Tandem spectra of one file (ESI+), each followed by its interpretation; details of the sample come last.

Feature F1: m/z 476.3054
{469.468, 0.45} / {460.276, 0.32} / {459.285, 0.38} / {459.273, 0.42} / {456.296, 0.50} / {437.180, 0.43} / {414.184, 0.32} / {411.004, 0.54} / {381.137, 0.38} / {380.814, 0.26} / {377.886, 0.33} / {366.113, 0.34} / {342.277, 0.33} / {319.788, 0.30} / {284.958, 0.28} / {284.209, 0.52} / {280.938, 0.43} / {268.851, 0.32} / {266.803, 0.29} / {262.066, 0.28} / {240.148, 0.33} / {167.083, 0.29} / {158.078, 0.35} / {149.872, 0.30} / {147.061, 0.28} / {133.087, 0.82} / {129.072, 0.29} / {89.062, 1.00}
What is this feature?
Ion formula probably C20H46NO11+. Some main peaks are unassigned, so the spectrum may be mixed. Observed at 2.6 min. Energy setting: 15.

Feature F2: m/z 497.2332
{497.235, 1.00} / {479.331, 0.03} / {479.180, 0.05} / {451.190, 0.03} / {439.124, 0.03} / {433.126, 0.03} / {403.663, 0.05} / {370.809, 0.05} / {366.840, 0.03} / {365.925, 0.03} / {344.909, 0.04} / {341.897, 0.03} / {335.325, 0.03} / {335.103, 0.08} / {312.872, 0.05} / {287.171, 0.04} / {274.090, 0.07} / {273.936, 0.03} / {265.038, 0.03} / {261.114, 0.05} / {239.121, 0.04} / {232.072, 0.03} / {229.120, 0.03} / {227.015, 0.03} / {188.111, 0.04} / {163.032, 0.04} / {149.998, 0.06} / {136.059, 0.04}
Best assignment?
Candidate ion formulas, none certain: C23H38N4O4PS+ (57% of fragment height). Observed at 2.6 min. Energy setting: 15.

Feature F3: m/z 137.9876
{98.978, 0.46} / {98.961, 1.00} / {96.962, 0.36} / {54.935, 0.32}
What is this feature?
Likely inorganic or metal-containing ion. Observed at 2.8 min. Energy setting: 15.

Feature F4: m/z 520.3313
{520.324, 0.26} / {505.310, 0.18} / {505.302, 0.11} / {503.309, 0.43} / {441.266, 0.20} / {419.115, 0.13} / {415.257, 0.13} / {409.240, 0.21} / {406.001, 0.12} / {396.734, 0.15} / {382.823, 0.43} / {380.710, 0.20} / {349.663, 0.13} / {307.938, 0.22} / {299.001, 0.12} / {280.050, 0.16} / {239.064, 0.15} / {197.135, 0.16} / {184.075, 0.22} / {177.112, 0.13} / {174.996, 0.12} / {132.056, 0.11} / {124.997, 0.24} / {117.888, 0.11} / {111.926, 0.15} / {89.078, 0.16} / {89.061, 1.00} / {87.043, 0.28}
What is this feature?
Ion formula probably C22H50NO12+. Observed at 2.8 min. Energy setting: 15.

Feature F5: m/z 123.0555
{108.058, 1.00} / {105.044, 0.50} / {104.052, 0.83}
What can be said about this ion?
The ion is C6H7N2O+. This scan alone may not settle the call. Some main peaks are unassigned, so the spectrum may be mixed. Observed at 2.8 min. Energy setting: 15.

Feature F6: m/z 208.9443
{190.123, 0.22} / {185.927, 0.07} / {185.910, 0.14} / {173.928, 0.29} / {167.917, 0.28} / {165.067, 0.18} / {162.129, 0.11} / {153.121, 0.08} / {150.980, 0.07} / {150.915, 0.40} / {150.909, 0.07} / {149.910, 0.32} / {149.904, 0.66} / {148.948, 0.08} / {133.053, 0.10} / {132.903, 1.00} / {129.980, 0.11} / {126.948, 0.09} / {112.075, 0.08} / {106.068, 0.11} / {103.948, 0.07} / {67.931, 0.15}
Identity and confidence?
Likely inorganic or metal-containing ion. This scan alone may not settle the call. Observed at 2.8 min. Energy setting: 15.

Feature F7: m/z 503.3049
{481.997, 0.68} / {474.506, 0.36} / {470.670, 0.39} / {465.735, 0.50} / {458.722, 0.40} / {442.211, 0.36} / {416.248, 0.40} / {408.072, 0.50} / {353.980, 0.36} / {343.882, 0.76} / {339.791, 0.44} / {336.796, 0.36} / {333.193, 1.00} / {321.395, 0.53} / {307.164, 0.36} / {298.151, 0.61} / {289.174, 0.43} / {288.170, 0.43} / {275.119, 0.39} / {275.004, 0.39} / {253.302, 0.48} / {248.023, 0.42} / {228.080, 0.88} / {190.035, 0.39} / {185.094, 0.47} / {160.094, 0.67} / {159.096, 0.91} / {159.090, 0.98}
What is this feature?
Ion formula probably C22H47O12+. This scan alone may not settle the call. Some main peaks are unassigned, so the spectrum may be mixed. Observed at 2.8 min. Energy setting: 15.

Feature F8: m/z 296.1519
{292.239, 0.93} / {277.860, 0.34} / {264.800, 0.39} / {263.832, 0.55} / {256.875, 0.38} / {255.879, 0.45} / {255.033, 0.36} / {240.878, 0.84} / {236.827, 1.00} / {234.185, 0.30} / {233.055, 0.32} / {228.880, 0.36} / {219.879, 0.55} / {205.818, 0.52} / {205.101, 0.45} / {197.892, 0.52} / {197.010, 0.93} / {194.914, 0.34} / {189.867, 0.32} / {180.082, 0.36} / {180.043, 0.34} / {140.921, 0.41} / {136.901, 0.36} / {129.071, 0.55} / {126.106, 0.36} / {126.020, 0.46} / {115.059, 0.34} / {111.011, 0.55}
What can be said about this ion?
Unassigned. Observed at 2.9 min. Energy setting: 15.

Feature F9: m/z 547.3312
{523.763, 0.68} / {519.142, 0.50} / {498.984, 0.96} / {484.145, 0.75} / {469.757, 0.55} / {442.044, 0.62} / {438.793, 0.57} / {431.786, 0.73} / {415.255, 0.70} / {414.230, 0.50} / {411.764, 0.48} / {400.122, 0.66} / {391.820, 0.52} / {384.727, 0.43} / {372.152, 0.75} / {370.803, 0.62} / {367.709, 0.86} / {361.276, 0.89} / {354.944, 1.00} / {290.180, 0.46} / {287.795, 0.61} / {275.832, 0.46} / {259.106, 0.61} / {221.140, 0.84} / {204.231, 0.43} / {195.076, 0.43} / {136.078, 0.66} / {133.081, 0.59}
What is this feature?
Ion formula probably C24H51O13+. This scan alone may not settle the call. Some main peaks are unassigned, so the spectrum may be mixed. Observed at 2.9 min. Energy setting: 15.

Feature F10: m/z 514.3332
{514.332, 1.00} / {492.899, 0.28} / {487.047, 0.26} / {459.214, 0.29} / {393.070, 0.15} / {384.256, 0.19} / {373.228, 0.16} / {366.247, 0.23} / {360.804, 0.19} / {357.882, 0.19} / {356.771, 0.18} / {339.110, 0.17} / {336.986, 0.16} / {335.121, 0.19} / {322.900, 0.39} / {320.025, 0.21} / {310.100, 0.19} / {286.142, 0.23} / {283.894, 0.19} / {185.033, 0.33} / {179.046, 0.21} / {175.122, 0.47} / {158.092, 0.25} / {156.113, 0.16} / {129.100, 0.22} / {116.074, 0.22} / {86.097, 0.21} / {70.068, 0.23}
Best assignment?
Unknown. Observed at 2.9 min. Energy setting: 15.

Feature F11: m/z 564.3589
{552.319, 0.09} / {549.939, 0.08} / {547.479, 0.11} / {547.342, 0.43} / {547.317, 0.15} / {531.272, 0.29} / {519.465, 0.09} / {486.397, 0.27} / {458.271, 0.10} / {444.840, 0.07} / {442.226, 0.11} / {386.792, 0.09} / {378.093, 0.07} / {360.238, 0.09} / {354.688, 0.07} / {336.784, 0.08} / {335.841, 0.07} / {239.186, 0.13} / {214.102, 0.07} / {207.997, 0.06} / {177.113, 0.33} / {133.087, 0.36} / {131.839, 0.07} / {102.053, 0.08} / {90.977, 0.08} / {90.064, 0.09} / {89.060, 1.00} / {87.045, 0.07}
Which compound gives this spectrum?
[M+NH4]+ of C24H50O13, probably dodecaethylene glycol, OCCOCCOCCOCCOCCOCCOCCOCCOCCOCCOCCOCCO. Observed at 3.0 min. Energy setting: 15.

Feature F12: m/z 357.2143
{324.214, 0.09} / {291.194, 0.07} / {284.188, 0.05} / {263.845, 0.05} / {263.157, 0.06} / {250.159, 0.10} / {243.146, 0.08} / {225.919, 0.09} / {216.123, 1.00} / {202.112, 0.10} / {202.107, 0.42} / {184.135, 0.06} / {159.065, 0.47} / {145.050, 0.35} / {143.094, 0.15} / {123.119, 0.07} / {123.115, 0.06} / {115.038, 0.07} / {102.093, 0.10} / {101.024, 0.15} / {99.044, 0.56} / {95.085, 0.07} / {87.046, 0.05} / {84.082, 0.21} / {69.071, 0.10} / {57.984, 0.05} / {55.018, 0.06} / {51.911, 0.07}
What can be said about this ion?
Likely magnesium adduct ion: MgC17H34N2O2Cl+. Observed at 3.1 min. Energy setting: 15.

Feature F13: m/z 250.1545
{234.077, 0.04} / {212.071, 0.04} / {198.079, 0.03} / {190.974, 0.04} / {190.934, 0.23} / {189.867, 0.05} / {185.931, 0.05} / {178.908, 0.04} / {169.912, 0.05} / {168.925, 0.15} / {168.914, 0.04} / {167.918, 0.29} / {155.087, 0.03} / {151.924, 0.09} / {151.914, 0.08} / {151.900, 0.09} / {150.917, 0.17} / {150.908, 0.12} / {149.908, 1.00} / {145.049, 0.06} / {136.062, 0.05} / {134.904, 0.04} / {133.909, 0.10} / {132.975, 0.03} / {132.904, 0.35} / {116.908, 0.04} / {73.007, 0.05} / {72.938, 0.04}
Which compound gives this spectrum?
Likely inorganic or metal-containing ion. Observed at 3.1 min. Energy setting: 15.

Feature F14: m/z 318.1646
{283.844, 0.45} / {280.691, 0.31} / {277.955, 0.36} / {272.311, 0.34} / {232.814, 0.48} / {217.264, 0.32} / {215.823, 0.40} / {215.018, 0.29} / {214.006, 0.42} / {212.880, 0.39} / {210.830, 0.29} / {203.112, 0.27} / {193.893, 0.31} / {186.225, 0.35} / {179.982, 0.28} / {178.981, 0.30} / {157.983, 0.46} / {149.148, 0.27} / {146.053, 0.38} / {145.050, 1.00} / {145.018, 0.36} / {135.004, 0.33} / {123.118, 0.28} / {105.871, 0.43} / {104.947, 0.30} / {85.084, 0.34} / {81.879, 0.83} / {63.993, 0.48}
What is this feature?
Likely multiply charged ion. Another ion of the same compound would help confirm this. Observed at 3.1 min. Energy setting: 15.

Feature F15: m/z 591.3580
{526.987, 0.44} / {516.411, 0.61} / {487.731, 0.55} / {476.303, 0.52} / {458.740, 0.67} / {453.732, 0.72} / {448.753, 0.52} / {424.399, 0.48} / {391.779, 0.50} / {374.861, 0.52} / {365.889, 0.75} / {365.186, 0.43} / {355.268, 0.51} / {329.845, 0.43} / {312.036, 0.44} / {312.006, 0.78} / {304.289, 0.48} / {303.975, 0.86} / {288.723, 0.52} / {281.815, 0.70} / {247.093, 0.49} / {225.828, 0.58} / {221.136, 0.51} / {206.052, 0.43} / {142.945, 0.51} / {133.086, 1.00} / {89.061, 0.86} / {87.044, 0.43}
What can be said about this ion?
Ion formula probably C26H55O14+. This scan alone may not settle the call. Some main peaks are unassigned, so the spectrum may be mixed. Observed at 3.2 min. Energy setting: 15.

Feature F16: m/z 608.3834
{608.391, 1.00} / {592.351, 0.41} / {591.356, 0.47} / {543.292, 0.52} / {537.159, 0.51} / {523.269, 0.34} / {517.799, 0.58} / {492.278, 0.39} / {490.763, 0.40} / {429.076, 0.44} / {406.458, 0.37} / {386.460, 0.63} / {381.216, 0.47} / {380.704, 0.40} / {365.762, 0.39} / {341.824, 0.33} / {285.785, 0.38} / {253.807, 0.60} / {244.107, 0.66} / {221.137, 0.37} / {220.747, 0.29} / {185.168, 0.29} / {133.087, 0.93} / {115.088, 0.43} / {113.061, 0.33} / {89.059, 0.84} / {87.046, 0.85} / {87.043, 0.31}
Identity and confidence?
Unknown. Observed at 3.2 min. Energy setting: 15.

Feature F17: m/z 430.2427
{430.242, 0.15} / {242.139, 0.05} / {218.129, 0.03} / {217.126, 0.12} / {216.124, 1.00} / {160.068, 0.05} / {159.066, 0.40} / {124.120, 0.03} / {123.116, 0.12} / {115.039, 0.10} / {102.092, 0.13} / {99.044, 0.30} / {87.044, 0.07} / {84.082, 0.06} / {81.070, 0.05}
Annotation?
[M+H]+ of C21H35NO8, probably COC(=O)CCC(=O)OCCN1C(C)(C)CC(OC(=O)CCC(=O)OC)CC1(C)C. Class: Carboxylic acids and derivatives. Observed at 3.3 min. Energy setting: 15.
Candidates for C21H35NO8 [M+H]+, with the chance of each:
COC(=O)CCC(=O)OCCN1C(C)(C)CC(OC(=O)CCC(=O)OC)CC1(C)C 78%
something else 22%
Fragment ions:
m/z 81.070 C6H9+
m/z 84.082 C5H10N+ tetrahydropyridinium (piperidine type)
m/z 87.044 C4H7O2+ (*CCC(=O)OC)
m/z 99.044 C5H7O2+
m/z 102.092 C5H12NO+
m/z 115.039 C5H7O3+ (*C(=O)CCC(=O)OC)
m/z 123.116 C9H15+
m/z 159.066 C7H11O4+ (*CCOC(=O)CCC(=O)OC)
m/z 216.124 C10H18NO4+
m/z 242.139 C12H20NO4+
m/z 430.242 precursor

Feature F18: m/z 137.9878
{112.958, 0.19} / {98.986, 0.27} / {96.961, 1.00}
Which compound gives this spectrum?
Likely inorganic or metal-containing ion. Observed at 3.3 min. Energy setting: 15.

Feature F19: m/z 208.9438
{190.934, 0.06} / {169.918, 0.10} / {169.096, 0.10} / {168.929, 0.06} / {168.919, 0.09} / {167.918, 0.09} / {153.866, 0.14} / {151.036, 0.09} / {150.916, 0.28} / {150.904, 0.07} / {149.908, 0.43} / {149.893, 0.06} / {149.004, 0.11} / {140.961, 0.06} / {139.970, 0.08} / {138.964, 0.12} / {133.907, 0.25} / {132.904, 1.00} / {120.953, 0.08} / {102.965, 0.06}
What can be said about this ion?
Likely inorganic or metal-containing ion. Observed at 3.3 min. Energy setting: 15.

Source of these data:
Mass spectrometer: Waters SYNAPT G2-S
